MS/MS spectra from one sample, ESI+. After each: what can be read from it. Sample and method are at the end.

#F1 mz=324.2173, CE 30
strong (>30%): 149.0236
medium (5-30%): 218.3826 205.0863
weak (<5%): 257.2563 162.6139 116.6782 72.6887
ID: The ion is C18H30NO4+. Class: Benzene and substituted derivatives. (p = 0.92). RT 1.1 min.
Candidates for C18H26O4 [M+NH4]+, with the chance of each: Dipentyl phthalate, CCCCCOC(=O)c1ccccc1C(=O)OCCCCC 0.10; other 0.90

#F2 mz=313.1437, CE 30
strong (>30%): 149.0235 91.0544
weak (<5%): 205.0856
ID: [M+H]+ of C19H20O4: Benzyl butyl phthalate, CCCCOC(=O)c1ccccc1C(=O)OCc1ccccc1, or an isomer much like it. Class: Benzene and substituted derivatives. (p = 0.97). RT 1.1 min.
Candidates for C19H20O4 [M+H]+, with the chance of each: Benzyl butyl phthalate, CCCCOC(=O)c1ccccc1C(=O)OCc1ccccc1 0.97; other 0.03

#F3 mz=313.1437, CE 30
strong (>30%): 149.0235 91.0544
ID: [M+H]+ of C19H20O4; probably Benzyl butyl phthalate, CCCCOC(=O)c1ccccc1C(=O)OCc1ccccc1 or a near isomer. Class: Benzene and substituted derivatives. (p = 0.86). RT 1.1 min.
Candidates for C19H20O4 [M+H]+, with the chance of each: Benzyl butyl phthalate, CCCCOC(=O)c1ccccc1C(=O)OCc1ccccc1 0.86; other 0.14

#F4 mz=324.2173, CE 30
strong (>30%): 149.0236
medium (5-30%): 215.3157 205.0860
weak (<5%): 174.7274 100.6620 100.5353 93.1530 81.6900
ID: C18H30NO4+; most likely C18H26O4 as [M+NH4]+. No structure assigned. Class: Benzene and substituted derivatives. (p = 0.98). RT 1.2 min.
Candidates for C18H26O4 [M+NH4]+, with the chance of each: 1-O-butyl 2-O-hexyl benzene-1,2-dicarboxylate, CCCCCCOC(=O)c1ccccc1C(=O)OCCCC 0.18; other 0.82

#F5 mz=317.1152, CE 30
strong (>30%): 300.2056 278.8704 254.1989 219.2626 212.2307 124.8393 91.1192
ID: The ion is C16H22KO4+. This ion alone may not settle the call. Much of the strong signal is not assigned to this ion. RT 1.2 min.

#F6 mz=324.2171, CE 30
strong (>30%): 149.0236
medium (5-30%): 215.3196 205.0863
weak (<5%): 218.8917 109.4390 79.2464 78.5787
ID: C18H30NO4+; most likely C18H26O4 as [M+NH4]+. No structure assigned. Class: Benzene and substituted derivatives. This scan alone may not settle the call. (p = 0.90). RT 1.2 min.
Candidates for C18H26O4 [M+NH4]+, with the chance of each: 1-O-butyl 2-O-hexyl benzene-1,2-dicarboxylate, CCCCCCOC(=O)c1ccccc1C(=O)OCCCC 0.10; other 0.90

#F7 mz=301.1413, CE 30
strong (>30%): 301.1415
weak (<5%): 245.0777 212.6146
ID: Mass differences fit C4H8 to 245.0777. Tentative composition C16H22NaO4+. This scan alone may not settle the call. RT 1.2 min.

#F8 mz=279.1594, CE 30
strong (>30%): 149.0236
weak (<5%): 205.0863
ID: [M+H]+ of C16H22O4; a weak lead is Dibutyl phthalate, CCCCOC(=O)c1ccccc1C(=O)OCCCC or something close to it. Class: Benzene and substituted derivatives. (p = 0.61). RT 1.2 min.
Candidates for C16H22O4 [M+H]+, with the chance of each: Dibutyl phthalate, CCCCOC(=O)c1ccccc1C(=O)OCCCC 0.47; Diisobutyl phthalate, CC(C)COC(=O)c1ccccc1C(=O)OCC(C)C 0.06; Octyl hydrogen phthalate, CCCCCCCCOC(=O)c1ccccc1C(=O)O 0.05; other 0.42

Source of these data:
Species: Arabidopsis thaliana
Acquired on: Thermo Q Exactive HF hybrid Orbitrap
Material: plant tissue
Method: lipidomics, CSH C18, positive mode
Project: Arabidopsis Nit1 knockout metabolomics
Accession: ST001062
